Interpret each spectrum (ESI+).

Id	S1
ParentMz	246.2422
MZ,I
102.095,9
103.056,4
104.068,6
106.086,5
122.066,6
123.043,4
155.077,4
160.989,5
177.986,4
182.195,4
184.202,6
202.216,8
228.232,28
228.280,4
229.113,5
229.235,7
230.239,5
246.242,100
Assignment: Likely formula C14H31NO2 ([M+H]+, ion C14H32NO2+). tR 1.8 min.

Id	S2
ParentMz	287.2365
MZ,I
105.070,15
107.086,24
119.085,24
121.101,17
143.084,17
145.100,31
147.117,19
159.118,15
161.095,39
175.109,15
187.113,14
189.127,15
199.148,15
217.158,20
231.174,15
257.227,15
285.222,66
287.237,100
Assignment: Ion formula C20H31O+; adduct and structure open. Confidence 1.00. tR 2.9 min.
Peaks:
- 105.070 C8H9+
- 107.086 C8H11+
- 119.085 C9H11+
- 121.101 C9H13+
- 143.084 C11H11+
- 145.100 C11H13+
- 147.117 C11H15+
- 159.118 C12H15+
- 161.095 C11H13O+
- 187.113 C13H15O+
- 189.127 C13H17O+
- 199.148 C15H19+
- 217.158 C15H21O+
- 231.174 C16H23O+
- 257.227 C19H29+
- 287.237 C20H31O+ (precursor)

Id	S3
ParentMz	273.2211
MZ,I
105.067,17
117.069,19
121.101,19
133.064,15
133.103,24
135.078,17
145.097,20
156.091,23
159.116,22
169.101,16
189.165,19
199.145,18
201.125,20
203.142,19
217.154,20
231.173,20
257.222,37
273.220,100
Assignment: Ion formula probably C19H29O+. Much of the strong signal is not assigned to this ion. tR 2.9 min.

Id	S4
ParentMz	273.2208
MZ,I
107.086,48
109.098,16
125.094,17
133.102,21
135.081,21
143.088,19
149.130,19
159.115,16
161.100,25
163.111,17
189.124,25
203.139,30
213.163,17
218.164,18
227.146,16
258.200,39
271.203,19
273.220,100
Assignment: Ion formula probably C19H29O+. tR 2.9 min.

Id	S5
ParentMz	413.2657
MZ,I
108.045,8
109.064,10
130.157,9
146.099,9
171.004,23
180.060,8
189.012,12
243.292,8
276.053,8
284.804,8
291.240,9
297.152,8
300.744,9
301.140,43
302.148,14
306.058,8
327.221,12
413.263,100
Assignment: Ion formula probably C24H38NaO4+. tR 3.0 min.

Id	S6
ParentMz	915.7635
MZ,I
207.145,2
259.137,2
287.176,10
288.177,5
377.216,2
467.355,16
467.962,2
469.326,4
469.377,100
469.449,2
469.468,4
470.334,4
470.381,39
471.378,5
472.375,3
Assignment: Ion formula probably C52H110NaO6P2+. Confidence 0.68. tR 3.1 min.

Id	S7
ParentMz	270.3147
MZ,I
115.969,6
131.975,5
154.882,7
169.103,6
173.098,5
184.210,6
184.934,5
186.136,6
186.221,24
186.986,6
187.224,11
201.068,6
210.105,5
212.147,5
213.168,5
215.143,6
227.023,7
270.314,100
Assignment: Ion formula probably C18H40N+. tR 6.2 min.

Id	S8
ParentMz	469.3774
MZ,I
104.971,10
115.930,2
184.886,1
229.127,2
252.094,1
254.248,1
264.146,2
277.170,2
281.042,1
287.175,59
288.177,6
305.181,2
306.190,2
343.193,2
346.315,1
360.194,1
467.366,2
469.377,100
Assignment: [M+Na]+ of C26H55O3P; a weak lead is ditridecyl hydrogen phosphite, CCCCCCCCCCCCCOP(O)OCCCCCCCCCCCCC or something close to it. Confidence 0.69. tR 6.7 min.
Chance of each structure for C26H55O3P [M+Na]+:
- ditridecyl hydrogen phosphite, CCCCCCCCCCCCCOP(O)OCCCCCCCCCCCCC 0.69
- none of these 0.31
Peaks:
- 104.971 H3NaO3P+
- 287.175 C13H29NaO3P+
- 469.377 C26H55NaO3P+ (precursor)

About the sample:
Instrument: maXis
Run type: blank
Study: Cave Bacteria Metabolic Profiling
